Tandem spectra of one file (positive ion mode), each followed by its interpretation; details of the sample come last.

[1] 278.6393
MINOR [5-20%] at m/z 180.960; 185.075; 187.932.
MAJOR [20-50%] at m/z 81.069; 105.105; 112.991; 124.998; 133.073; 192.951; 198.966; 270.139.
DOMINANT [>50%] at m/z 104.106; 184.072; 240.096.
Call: No annotation. Retention 427 s.

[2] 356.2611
MINOR [5-20%] at m/z 79.053 [C6H7+]; 107.085 [C8H11+]; 135.118; 157.100 [C12H13+]; 159.040; 161.137; 184.073; 211.099; 280.222; 343.196.
MAJOR [20-50%] at m/z 81.069 [C6H9+]; 340.237; 356.259 [C20H38NO2S+ precursor].
DOMINANT [>50%] at m/z 339.234 [C20H35O2S+].
Call: Best ion formula, uncertain: C20H38NO2S+. Confidence 0.57. Retention 430 s.

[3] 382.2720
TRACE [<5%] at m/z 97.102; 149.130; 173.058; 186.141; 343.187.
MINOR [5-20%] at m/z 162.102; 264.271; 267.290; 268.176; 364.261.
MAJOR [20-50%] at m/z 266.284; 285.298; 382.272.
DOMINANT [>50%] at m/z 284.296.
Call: Ion formula C18H41NO5P+; adduct and structure open. A better scan would help confirm this. Retention 426 s.

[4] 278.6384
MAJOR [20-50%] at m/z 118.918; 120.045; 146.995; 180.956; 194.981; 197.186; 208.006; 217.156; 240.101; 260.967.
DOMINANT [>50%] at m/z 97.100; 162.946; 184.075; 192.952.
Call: No annotation. Retention 430 s.

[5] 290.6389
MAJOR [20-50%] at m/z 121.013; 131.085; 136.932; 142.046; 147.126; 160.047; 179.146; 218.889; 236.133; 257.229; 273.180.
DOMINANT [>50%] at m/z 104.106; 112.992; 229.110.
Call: Unknown. Retention 432 s.

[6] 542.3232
TRACE [<5%] at m/z 79.054 [C6H7+]; 122.077; 309.115; 373.207; 482.238; 499.495.
MINOR [5-20%] at m/z 124.999 [C2H6O4P+]; 185.078; 415.281 [C19H44O7P+]; 460.735; 507.501; 540.308.
MAJOR [20-50%] at m/z 542.327 [C28H49NO7P+ precursor].
DOMINANT [>50%] at m/z 184.073 [C5H15NO4P+].
Call: C28H49NO7P+; most likely C28H48NO7P as [M+H]+. No structure assigned. Class: Glycerophospholipids. Confidence 0.82. Retention 425 s.

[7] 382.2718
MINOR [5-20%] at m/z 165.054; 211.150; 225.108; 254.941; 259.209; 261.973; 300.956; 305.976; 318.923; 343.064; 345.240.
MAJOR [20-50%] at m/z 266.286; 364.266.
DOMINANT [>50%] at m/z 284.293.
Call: Ion formula C18H41NO5P+; adduct and structure open. Retention 427 s.

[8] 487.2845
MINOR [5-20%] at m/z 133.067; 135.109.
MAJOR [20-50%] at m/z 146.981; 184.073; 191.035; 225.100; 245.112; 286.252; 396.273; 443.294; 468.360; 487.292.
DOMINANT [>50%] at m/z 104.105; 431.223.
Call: Losses from the precursor: CO2 to 443.294. Retention 421 s.

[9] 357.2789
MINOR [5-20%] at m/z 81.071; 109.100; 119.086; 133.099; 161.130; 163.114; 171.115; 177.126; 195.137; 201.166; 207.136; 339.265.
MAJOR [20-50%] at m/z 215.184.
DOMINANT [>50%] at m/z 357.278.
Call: Ion formula C24H37O2+; adduct and structure open. Retention 423 s.

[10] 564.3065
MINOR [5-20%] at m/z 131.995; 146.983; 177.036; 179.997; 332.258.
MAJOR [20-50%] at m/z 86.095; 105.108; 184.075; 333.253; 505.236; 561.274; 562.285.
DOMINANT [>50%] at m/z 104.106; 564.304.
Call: Best ion formula, uncertain: C28H48NNaO7P+. A better scan would help confirm this. Retention 431 s.

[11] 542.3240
MINOR [5-20%] at m/z 86.096 [C5H12N+]; 125.000 [C2H6O4P+]; 185.078.
MAJOR [20-50%] at m/z 542.324 [C28H49NO7P+ precursor].
DOMINANT [>50%] at m/z 184.073 [C5H15NO4P+].
Call: Likely the lipid LPC 20:5 (C28H48NO7P, [M+H]+). Confidence 0.82. Retention 424 s.

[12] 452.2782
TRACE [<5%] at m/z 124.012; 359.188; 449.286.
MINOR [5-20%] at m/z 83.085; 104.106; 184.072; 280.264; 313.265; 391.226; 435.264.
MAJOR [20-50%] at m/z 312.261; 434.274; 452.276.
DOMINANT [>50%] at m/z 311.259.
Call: Ion formula C21H43NO7P+; adduct and structure open. A better scan would help confirm this. Retention 430 s.

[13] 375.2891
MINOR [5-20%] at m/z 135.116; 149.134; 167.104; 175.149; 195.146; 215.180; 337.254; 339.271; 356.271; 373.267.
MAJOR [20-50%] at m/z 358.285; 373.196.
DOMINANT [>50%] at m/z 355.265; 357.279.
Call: Ion formula C24H39O3+; adduct and structure open. Retention 426 s.

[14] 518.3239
TRACE [<5%] at m/z 86.096.
MINOR [5-20%] at m/z 124.999 [C2H6O4P+]; 185.077.
MAJOR [20-50%] at m/z 518.323 [C26H49NO7P+ precursor].
DOMINANT [>50%] at m/z 184.073 [C5H15NO4P+].
Call: C26H49NO7P+; most likely C26H48NO7P as [M+H]+. No structure assigned. Class: Glycerophospholipids. Confidence 0.76. Retention 424 s.

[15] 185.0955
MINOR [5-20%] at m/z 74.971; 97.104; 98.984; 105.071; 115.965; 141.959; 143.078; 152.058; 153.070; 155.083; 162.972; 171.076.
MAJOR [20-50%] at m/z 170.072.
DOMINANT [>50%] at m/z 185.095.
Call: Best ion formula, uncertain: C13H13O+. Retention 422 s.

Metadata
Organism or sample type: Homo sapiens
Acquired on: maXis 4G
Preparation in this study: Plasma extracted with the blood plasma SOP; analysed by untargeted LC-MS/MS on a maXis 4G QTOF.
Clinical group: healthy
Material: blood plasma
Data set: Nobel twin study blood plasma
